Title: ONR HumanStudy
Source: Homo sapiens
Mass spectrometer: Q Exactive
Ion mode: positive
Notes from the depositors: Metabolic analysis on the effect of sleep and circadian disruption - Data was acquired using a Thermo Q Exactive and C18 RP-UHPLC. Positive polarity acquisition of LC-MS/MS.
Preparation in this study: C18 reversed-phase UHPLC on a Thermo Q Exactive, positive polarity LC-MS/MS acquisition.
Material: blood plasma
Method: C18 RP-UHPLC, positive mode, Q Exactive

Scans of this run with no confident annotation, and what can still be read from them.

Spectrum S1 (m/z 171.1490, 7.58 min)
55.055  3 = C4H7+ | 72.045  41 = C3H6NO+ | 83.086  14 = C6H11+ | 85.077  3 = C4H9N2+
86.061  3 = C4H8NO+ | 86.097  3 = C5H12N+ | 89.071  72 = C3H9N2O+ | 90.977  6
91.030  5 | 130.062  3 | 132.057  2 | 155.065  2
171.149  100 = C9H19N2O+ (precursor)
ID: Likely formula C9H18N2O ([M+H]+, ion C9H19N2O+). Confidence 0.88.
Ranked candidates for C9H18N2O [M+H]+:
  3-Cyclohexyl-1,1-dimethylurea, CN(C)C(=O)NC1CCCCC1: 27%
  none of these: 73%

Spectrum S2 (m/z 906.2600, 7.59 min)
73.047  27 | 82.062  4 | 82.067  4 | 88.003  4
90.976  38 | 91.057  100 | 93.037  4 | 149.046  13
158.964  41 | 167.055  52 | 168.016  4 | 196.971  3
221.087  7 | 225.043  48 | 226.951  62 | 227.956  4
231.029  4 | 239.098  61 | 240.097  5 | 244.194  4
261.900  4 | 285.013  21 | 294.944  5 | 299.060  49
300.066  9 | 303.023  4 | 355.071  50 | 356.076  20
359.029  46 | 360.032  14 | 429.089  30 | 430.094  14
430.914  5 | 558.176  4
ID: Reads as siloxane background ion. Confidence 0.95.

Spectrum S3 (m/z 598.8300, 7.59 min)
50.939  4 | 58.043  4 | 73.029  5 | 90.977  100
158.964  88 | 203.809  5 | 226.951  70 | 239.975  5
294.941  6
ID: Reads as inorganic or metal-containing ion. Confidence 0.80.

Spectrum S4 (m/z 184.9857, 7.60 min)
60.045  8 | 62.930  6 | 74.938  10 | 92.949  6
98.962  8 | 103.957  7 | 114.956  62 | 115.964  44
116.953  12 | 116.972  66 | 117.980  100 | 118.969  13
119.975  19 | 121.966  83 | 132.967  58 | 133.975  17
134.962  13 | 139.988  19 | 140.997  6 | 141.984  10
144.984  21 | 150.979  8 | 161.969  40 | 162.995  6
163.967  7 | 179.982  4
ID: Reads as inorganic or metal-containing ion. Confidence 0.80.

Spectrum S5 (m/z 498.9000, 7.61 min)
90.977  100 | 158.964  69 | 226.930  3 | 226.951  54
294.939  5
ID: Probably not a sample metabolite as such: salt cluster ion, C7H3O10F6Na6+. Confidence 0.96.

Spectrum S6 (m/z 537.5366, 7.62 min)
281.294  36 = C18H37N2+ | 282.249  5 | 282.277  100 = C18H36NO+ | 283.281  27
299.304  26 = C18H39N2O+ | 300.308  7 | 537.543  7
ID: [M+H]+ of C34H68N2O2; a weak lead is N-[2-(hexadecanoylamino)ethyl]hexadecanamide, CCCCCCCCCCCCCCCC(=O)NCCNC(=O)CCCCCCCCCCCCCCC or something close to it. Class: Fatty Acyls. Confidence 0.68.
Ranked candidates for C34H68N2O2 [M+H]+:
  N-[2-(hexadecanoylamino)ethyl]hexadecanamide, CCCCCCCCCCCCCCCC(=O)NCCNC(=O)CCCCCCCCCCCCCCC: 68%
  none of these: 32%

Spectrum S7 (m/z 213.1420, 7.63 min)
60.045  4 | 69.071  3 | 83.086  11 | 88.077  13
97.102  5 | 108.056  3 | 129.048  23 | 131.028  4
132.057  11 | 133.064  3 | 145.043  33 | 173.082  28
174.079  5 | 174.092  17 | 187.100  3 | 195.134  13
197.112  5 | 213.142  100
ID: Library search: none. No confident formula. By mass alone: 97.102 C7H13+, 83.086 C6H11+, 69.071 C5H9+.

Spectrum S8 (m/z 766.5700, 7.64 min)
50.004  5 | 55.909  5 | 57.034  12 = C3H5O+ | 57.071  41 = C4H9+
71.086  41 = C5H11+ | 81.070  7 = C6H9+ | 83.086  8 = C6H11+ | 85.102  11 = C6H13+
86.096  80 = C5H12N+ | 95.086  7 = C7H11+ | 97.066  7 = C6H9O+ | 97.101  6 = C7H13+
109.102  7 = C8H13+ | 128.170  6 | 146.982  100 | 184.074  87 = C5H15NO4P+
401.015  7 | 404.782  7 | 447.351  7 | 597.888  8
707.503  11 = C41H72O7P+ | 766.579  10 = C44H81NO7P+ (precursor)
ID: Ion formula probably C44H81NO7P+. Class: Glycerophospholipids. Confidence 0.79.

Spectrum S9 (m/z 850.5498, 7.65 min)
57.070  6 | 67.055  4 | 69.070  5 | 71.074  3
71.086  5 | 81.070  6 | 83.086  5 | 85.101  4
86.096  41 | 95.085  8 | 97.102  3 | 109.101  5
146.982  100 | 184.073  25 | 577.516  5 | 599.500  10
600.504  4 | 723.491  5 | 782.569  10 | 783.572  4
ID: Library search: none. No confident formula. By mass alone: 95.085 C7H11+, 86.096 C5H12N+, 83.086 C6H11+, 81.070 C6H9+, 71.086 C5H11+, 69.070 C5H9+, 57.070 C4H9+.

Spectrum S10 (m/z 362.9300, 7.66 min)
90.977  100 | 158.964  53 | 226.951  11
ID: Probably not a sample metabolite as such: salt cluster ion, C2H9O10SNa6+. Confidence 0.97.

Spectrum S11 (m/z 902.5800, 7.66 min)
57.070  8 = C4H9+ | 67.055  6 = C5H7+ | 69.070  3 | 71.074  6
71.086  5 = C5H11+ | 81.071  6 = C6H9+ | 83.086  5 = C6H11+ | 85.102  5 = C6H13+
86.096  61 = C5H12N+ | 87.100  4 | 95.086  8 = C7H11+ | 146.982  100 = C2H5NaO4P+
184.073  15 | 226.955  4 = C2H5NaO9P+ | 651.546  8 | 652.548  5
775.540  5 | 834.603  4
ID: Ion formula probably C49H86NNaO10P+. Another ion of the same compound would help confirm this. Confidence 0.88.

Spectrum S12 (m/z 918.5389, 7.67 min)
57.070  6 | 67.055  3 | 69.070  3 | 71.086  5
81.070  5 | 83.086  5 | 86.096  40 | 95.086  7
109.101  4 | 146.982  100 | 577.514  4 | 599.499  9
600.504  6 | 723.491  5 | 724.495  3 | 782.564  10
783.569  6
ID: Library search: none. No confident formula. By mass alone: 95.086 C7H11+, 86.096 C5H12N+, 81.070 C6H9+, 57.070 C4H9+.

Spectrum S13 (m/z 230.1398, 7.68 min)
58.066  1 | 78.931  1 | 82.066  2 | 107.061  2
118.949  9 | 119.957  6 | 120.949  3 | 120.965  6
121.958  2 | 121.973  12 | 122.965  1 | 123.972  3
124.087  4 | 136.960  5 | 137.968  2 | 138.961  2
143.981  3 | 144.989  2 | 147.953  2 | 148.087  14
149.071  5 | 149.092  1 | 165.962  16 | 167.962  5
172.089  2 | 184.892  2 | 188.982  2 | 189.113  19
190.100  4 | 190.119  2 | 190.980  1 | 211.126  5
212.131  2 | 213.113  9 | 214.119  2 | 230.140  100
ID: Ion formula probably C12H16N5+.

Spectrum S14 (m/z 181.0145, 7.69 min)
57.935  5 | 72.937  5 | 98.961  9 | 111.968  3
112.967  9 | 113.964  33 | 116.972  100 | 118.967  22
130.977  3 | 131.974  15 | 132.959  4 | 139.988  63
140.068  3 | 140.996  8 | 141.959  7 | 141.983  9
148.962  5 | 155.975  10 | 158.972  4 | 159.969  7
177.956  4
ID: Reads as inorganic or metal-containing ion. Confidence 0.80.

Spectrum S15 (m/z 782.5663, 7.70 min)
57.070  6 = C4H9+ | 67.054  4 | 69.070  5 = C5H9+ | 71.073  3
71.086  5 = C5H11+ | 81.070  6 = C6H9+ | 83.086  5 = C6H11+ | 85.101  3
86.096  50 = C5H12N+ | 95.085  9 = C7H11+ | 97.101  3 | 109.101  4 = C8H13+
125.000  4 | 146.982  100 = C2H5NaO4P+ | 184.073  74 | 577.518  5
599.498  14 | 600.502  7 | 723.490  7 = C39H73NaO8P+ | 724.495  4
782.565  5 = C42H82NNaO8P+ (precursor)
ID: Likely formula C42H82NO8P ([M+Na]+, ion C42H82NNaO8P+). Confidence 0.74.

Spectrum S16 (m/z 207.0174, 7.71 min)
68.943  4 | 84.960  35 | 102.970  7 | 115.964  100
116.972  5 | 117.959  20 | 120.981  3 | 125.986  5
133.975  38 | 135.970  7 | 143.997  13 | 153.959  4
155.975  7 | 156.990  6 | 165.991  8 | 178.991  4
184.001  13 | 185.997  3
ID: Reads as inorganic or metal-containing ion. Confidence 0.80.
